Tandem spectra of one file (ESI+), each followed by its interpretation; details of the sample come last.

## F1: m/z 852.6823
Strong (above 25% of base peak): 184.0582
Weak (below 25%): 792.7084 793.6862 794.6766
Tentative composition C50H95NO7P+. A better scan would help confirm this. Eluted at 1430 s.

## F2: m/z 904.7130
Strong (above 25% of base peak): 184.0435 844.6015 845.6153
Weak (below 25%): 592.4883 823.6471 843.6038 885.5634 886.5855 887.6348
Tentative composition C54H99NO7P+. A better scan would help confirm this. Some main peaks are unassigned, so the spectrum may be mixed. Eluted at 1431 s.

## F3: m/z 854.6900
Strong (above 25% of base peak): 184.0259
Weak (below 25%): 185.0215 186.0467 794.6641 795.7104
Tentative composition C50H95NO7P+. The selected precursor is its M+2 isotope peak. Eluted at 1433 s.

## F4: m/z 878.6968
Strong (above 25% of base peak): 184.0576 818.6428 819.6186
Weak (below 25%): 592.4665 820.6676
Tentative composition C52H97NO7P+. A better scan would help confirm this. Eluted at 1436 s.

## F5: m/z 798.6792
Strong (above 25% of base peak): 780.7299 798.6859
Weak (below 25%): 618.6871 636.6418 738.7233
The ion is C47H92NO8+. A better scan would help confirm this. Eluted at 1438 s.

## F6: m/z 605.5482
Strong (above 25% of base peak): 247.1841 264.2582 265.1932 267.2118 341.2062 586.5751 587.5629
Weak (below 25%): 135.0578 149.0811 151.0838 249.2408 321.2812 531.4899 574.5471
The ion is C39H73O4+. A better scan would help confirm this. Eluted at 1453 s.

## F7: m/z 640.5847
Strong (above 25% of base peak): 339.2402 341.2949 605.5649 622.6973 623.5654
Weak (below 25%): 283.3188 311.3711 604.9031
Tentative composition C39H78NO5+. A better scan would help confirm this. Eluted at 1454 s.

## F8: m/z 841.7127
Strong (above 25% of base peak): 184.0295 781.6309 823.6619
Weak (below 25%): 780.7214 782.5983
Tentative composition C49H98N2O6P+. A better scan would help confirm this. Eluted at 1456 s.

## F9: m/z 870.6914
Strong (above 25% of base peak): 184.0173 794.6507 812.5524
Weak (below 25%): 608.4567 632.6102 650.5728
Tentative composition C50H97NO8P+. A better scan would help confirm this. Eluted at 1458 s.

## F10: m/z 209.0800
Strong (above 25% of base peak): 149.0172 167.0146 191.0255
Tentative composition C11H13O4+. A better scan would help confirm this. Some main peaks are unassigned, so the spectrum may be mixed. Eluted at 1458 s.

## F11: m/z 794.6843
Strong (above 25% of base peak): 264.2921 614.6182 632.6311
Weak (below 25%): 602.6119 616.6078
The ion is C48H92NO7+. A better scan would help confirm this. Eluted at 1461 s.

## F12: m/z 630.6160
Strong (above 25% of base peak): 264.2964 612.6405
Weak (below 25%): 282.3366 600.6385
The ion is C42H80NO2+. A better scan would help confirm this. Some main peaks are unassigned, so the spectrum may be mixed. Eluted at 1461 s.

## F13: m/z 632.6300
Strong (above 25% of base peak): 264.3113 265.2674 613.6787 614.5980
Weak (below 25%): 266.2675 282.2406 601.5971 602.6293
The ion is C42H82NO2+. A better scan would help confirm this. Some main peaks are unassigned, so the spectrum may be mixed. Eluted at 1463 s.

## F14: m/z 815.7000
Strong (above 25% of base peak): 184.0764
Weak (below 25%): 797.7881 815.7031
Tentatively the lipid PE-Cer 45:1;O2 (C47H95N2O6P, [M+H]+). A better scan would help confirm this. (p = 0.62). Eluted at 1470 s.

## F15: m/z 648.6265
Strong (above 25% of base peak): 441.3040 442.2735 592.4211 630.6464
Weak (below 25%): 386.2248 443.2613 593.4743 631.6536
The ion is C42H82NO3+. A better scan would help confirm this. Eluted at 1473 s.

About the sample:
Instrument: LTQ Velos ETD
Study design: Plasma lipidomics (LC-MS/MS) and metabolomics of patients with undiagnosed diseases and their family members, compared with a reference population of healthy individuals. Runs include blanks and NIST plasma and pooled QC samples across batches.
Method: LC-MS/MS lipidomics, positive mode
Run type: pooled QC
Study: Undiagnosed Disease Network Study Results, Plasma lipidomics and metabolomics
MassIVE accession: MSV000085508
